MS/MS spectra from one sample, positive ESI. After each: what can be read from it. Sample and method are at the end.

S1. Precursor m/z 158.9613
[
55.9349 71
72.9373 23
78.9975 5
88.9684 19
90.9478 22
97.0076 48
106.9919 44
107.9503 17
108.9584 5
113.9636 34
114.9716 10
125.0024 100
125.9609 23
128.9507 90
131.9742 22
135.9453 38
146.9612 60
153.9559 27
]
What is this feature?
Likely inorganic or metal-containing ion. Retention time: 206 s.

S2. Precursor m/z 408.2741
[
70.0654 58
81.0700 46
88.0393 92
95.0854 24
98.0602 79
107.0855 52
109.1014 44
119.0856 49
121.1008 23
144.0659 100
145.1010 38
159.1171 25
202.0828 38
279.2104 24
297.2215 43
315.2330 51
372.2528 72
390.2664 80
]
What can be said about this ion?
Precursor loses 2 H2O to 372.2528. Small ions: 159.1171 C12H15+, 145.1010 C11H13+, 144.0659 C6H10NO3+, 121.1008 C9H13+, 119.0856 C9H11+, 109.1014 C8H13+, 107.0855 C8H11+, 98.0602 C5H8NO+, 95.0854 C7H11+, 88.0393 C3H6NO2+, 81.0700 C6H9+, 70.0654 C4H8N+. Possible markers: 70.0654 (proline immonium). Retention time: 206 s.

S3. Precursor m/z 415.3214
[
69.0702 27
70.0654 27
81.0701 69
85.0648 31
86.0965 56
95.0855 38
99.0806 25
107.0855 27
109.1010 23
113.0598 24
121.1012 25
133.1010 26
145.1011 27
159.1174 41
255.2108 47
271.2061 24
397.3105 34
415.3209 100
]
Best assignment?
Precursor loses H2O to 397.3105. Small ions: 159.1174 C12H15+, 145.1011 C11H13+, 133.1010 C10H13+, 121.1012 C9H13+, 113.0598 C6H9O2+, 109.1010 C8H13+, 107.0855 C8H11+, 99.0806 C6H11O+, 95.0855 C7H11+, 86.0965 C5H12N+, 85.0648 C5H9O+, 81.0701 C6H9+, 70.0654 C4H8N+, 69.0702 C5H9+. Possible markers: 86.0965 (leucine or isoleucine immonium), 70.0654 (proline immonium). Retention time: 207 s.

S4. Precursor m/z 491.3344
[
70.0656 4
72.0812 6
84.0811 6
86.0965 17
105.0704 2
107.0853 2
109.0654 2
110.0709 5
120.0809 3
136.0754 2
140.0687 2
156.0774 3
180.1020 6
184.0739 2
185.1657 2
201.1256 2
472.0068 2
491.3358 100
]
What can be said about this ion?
Small ions: 120.0809 C8H10N+, 110.0709 C5H8N3+, 109.0654 C7H9O+, 107.0853 C8H11+, 105.0704 C8H9+, 86.0965 C5H12N+, 84.0811 C5H10N+, 72.0812 C4H10N+, 70.0656 C4H8N+. Possible markers: 120.0809 (phenylalanine immonium), 110.0709 (histidine immonium), 84.0811 (lysine or pipecolate immonium). Retention time: 207 s.

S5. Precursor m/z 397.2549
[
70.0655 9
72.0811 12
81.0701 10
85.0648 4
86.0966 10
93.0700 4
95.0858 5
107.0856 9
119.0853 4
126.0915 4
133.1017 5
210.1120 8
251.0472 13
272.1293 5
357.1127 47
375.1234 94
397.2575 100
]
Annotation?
Small ions: 133.1017 C10H13+, 107.0856 C8H11+, 86.0966 C5H12N+, 81.0701 C6H9+, 72.0811 C4H10N+, 70.0655 C4H8N+. Retention time: 208 s.

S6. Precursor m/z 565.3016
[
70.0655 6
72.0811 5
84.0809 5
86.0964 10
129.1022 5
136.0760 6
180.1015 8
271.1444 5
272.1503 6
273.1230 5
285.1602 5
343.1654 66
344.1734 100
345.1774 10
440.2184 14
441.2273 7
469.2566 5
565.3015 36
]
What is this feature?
Small ions: 136.0760 C8H10NO+, 86.0964 C5H12N+, 70.0655 C4H8N+. Retention time: 209 s.

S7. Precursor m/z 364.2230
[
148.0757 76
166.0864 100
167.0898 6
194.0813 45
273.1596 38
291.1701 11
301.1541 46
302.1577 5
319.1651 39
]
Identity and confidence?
Precursor loses C2H7N to 319.1651, C3H9NO2 to 273.1596. Tentative formulas, best first: C19H30N3O4+, score 0.62. If right, neutral C19H29N3O4, [M+H]+. Assuming C19H30N3O4+: fragment formulas: 319.1651 C17H23N2O4+, 301.1541 C17H21N2O3+, 291.1701 C16H23N2O3+, 273.1596 C16H21N2O2+, 194.0813 C10H12NO3+, 166.0864 C9H12NO2+, 148.0757 C9H10NO+. Retention time: 209 s.

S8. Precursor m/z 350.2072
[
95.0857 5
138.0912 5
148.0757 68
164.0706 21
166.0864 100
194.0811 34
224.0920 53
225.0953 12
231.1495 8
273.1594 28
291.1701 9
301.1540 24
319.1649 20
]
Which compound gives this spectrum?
Tentative composition C18H28N3O4+. Retention time: 209 s.
Fragment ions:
  m/z 95.0857 C7H11+
  m/z 138.0912 C8H12NO+
  m/z 148.0757 C9H10NO+
  m/z 164.0706 C9H10NO2+
  m/z 166.0864 C9H12NO2+
  m/z 194.0811 C10H12NO3+
  m/z 224.0920 C11H14NO4+
  m/z 231.1495 C14H19N2O+
  m/z 273.1594 C16H21N2O2+ (C2H7NO2 lost)
  m/z 291.1701 C16H23N2O3+ (C2H5NO lost)
  m/z 301.1540 C17H21N2O3+ (CH7NO lost)
  m/z 319.1649 C17H23N2O4+ (CH5N lost)

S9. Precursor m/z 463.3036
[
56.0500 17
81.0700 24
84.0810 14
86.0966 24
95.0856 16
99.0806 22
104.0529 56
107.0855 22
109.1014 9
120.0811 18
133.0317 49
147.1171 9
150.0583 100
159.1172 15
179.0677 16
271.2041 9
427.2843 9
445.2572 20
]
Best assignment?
Small ions: 159.1172 C12H15+, 147.1171 C11H15+, 120.0811 C8H10N+, 109.1014 C8H13+, 107.0855 C8H11+, 99.0806 C6H11O+, 95.0856 C7H11+, 86.0966 C5H12N+, 84.0810 C5H10N+, 81.0700 C6H9+, 56.0500 C3H6N+. Possible markers: 120.0811 (phenylalanine immonium), 86.0966 (leucine or isoleucine immonium). Retention time: 210 s.

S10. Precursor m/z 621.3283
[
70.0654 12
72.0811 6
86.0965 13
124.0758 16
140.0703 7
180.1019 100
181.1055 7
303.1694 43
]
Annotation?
Small ions: 124.0758 C7H10NO+, 86.0965 C5H12N+, 72.0811 C4H10N+, 70.0654 C4H8N+. Retention time: 210 s.

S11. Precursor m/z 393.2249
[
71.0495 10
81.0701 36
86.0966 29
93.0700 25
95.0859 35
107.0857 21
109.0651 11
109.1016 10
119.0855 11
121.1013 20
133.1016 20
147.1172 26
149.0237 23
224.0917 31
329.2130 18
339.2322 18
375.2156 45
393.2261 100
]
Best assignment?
Precursor loses H2O to 375.2156. Small ions: 147.1172 C11H15+, 133.1016 C10H13+, 121.1013 C9H13+, 119.0855 C9H11+, 109.1016 C8H13+, 109.0651 C7H9O+, 107.0857 C8H11+, 95.0859 C7H11+, 93.0700 C7H9+, 86.0966 C5H12N+, 81.0701 C6H9+, 71.0495 C4H7O+. Possible markers: 86.0966 (leucine or isoleucine immonium). Retention time: 211 s.

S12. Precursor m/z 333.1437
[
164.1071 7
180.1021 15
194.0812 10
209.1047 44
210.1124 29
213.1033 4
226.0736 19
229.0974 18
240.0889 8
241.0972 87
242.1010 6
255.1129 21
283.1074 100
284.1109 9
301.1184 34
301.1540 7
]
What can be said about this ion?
C17H21N2O5+; most likely C17H20N2O5 as [M+H]+. No structure assigned. Retention time: 211 s.
Fragment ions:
  m/z 164.1071 C10H14NO+
  m/z 180.1021 C10H14NO2+
  m/z 194.0812 C10H12NO3+
  m/z 209.1047 C11H15NO3+•
  m/z 210.1124 C11H16NO3+
  m/z 213.1033 C13H13N2O+
  m/z 226.0736 C13H10N2O2+•
  m/z 229.0974 C13H13N2O2+
  m/z 241.0972 C14H13N2O2+ (C3H8O3 lost)
  m/z 255.1129 C15H15N2O2+ (C2H6O3 lost)
  m/z 283.1074 C16H15N2O3+ (CH6O2 lost)
  m/z 301.1184 C16H17N2O4+ (CH4O lost)

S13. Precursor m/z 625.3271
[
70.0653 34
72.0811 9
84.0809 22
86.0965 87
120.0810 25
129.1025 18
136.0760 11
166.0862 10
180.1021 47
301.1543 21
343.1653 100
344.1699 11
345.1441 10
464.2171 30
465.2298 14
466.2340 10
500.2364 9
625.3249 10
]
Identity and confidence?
Small ions: 136.0760 C8H10NO+, 129.1025 C6H13N2O+, 120.0810 C8H10N+, 86.0965 C5H12N+, 84.0809 C5H10N+, 72.0811 C4H10N+, 70.0653 C4H8N+. Possible markers: 120.0810 (phenylalanine immonium), 86.0965 (leucine or isoleucine immonium), 84.0809 (lysine or pipecolate immonium). Retention time: 211 s.

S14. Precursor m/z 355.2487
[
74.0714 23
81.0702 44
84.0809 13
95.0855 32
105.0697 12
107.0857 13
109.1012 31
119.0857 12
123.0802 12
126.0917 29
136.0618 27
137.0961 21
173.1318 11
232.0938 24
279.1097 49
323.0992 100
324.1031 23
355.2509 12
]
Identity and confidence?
Small ions: 137.0961 C9H13O+, 136.0618 C5H6N5+, 126.0917 C7H12NO+, 119.0857 C9H11+, 109.1012 C8H13+, 107.0857 C8H11+, 105.0697 C8H9+, 95.0855 C7H11+, 84.0809 C5H10N+, 81.0702 C6H9+, 74.0714 C2H8N3+. Possible markers: 136.0618 (protonated adenine). Retention time: 211 s.

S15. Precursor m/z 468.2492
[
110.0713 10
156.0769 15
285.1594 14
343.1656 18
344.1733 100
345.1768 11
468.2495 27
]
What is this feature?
Tentative composition C26H34N3O5+. This spectrum alone may not be enough to confirm it. Retention time: 212 s.
Fragment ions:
  m/z 110.0713 C5H8N3+
  m/z 156.0769 C6H10N3O2+
  m/z 285.1594 C17H21N2O2+
  m/z 343.1656 C19H23N2O4+
  m/z 344.1733 C19H24N2O4+•
  m/z 468.2495 C26H34N3O5+ precursor

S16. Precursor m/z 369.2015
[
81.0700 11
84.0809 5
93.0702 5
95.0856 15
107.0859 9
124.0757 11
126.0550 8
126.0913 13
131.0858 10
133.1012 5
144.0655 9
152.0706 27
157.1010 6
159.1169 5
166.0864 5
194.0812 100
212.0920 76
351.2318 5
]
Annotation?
Tentative composition C21H30NaO4+. This ion alone may not settle the call. Some main peaks are unassigned, so the spectrum may be mixed. Retention time: 212 s.

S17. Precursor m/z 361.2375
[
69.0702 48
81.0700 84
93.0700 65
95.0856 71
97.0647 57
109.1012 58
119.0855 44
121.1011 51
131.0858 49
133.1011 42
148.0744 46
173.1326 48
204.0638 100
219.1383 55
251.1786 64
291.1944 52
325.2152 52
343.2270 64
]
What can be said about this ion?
The ion is C22H33O4+. Retention time: 212 s.
Fragment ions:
  m/z 69.0702 C5H9+
  m/z 81.0700 C6H9+
  m/z 93.0700 C7H9+
  m/z 95.0856 C7H11+
  m/z 97.0647 C6H9O+
  m/z 109.1012 C8H13+
  m/z 119.0855 C9H11+
  m/z 121.1011 C9H13+
  m/z 131.0858 C10H11+
  m/z 133.1011 C10H13+
  m/z 173.1326 C13H17+
  m/z 219.1383 C14H19O2+
  m/z 251.1786 C19H23+
  m/z 291.1944 C18H27O3+ (C4H6O lost)
  m/z 325.2152 C22H29O2+ (2 H2O lost)
  m/z 343.2270 C22H31O3+ (H2O lost)

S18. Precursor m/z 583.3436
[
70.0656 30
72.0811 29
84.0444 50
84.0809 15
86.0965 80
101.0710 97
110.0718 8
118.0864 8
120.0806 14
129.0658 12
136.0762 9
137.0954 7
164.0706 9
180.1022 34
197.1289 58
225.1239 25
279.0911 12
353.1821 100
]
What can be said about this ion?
Small ions: 136.0762 C8H10NO+, 129.0658 C5H9N2O2+, 120.0806 C8H10N+, 118.0864 C5H12NO2+, 101.0710 C4H9N2O+, 86.0965 C5H12N+, 84.0809 C5H10N+, 84.0444 C4H6NO+, 72.0811 C4H10N+, 70.0656 C4H8N+. Possible markers: 86.0965 (leucine or isoleucine immonium), 84.0444 (glutamate or glutamine fragment), 70.0656 (proline immonium). Tentative formulas, best first: C26H51N2O12+, score 0.20. Retention time: 212 s.

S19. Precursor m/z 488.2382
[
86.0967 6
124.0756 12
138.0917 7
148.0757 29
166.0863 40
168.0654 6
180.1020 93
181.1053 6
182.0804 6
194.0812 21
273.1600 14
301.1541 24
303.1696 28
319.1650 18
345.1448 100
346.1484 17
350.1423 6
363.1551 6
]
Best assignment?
Small ions: 138.0917 C8H12NO+, 124.0756 C7H10NO+, 86.0967 C5H12N+. Tentative formulas, best first: C25H34N3O7+, score 0.46. Retention time: 213 s.

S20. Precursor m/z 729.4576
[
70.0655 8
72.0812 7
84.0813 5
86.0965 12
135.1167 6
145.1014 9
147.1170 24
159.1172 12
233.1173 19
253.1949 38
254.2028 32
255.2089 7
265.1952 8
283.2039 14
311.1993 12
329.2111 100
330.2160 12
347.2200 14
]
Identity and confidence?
Small ions: 159.1172 C12H15+, 147.1170 C11H15+, 145.1014 C11H13+, 135.1167 C10H15+, 86.0965 C5H12N+, 84.0813 C5H10N+, 72.0812 C4H10N+, 70.0655 C4H8N+. Retention time: 213 s.

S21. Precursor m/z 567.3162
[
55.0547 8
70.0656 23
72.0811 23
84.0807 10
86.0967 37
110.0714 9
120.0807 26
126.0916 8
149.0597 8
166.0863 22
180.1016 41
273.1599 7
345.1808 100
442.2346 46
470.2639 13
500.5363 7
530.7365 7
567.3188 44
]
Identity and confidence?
Small ions: 126.0916 C7H12NO+, 120.0807 C8H10N+, 110.0714 C5H8N3+, 86.0967 C5H12N+, 84.0807 C5H10N+, 72.0811 C4H10N+, 70.0656 C4H8N+, 55.0547 C4H7+. Possible markers: 120.0807 (phenylalanine immonium), 86.0967 (leucine or isoleucine immonium), 70.0656 (proline immonium). Retention time: 214 s.

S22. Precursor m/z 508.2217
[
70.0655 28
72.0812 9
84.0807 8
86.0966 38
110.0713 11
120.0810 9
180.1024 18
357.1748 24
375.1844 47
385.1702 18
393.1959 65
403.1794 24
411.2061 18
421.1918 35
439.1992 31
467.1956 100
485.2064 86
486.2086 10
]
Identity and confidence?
Small ions: 120.0810 C8H10N+, 110.0713 C5H8N3+, 86.0966 C5H12N+, 84.0807 C5H10N+, 72.0812 C4H10N+, 70.0655 C4H8N+. Possible markers: 86.0966 (leucine or isoleucine immonium), 70.0655 (proline immonium). Retention time: 214 s.

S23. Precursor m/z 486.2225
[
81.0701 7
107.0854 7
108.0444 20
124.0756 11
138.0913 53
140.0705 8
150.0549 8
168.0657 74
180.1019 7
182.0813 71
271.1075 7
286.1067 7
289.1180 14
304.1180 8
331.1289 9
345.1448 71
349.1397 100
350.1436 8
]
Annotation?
Small ions: 168.0657 C8H10NO3+, 138.0913 C8H12NO+, 108.0444 C6H6NO+, 107.0854 C8H11+, 81.0701 C6H9+. Tentative formulas, best first: C25H32N3O7+, score 0.10. Retention time: 215 s.

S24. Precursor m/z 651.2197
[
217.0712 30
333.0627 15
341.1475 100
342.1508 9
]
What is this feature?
Tentative composition C36H36NaO10+. This ion alone may not settle the call. Retention time: 215 s.

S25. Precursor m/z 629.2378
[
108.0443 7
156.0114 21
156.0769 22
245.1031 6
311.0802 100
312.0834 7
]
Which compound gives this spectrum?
Tentative composition C36H37O10+. This ion alone may not settle the call. Some main peaks are unassigned, so the spectrum may be mixed. Retention time: 215 s.
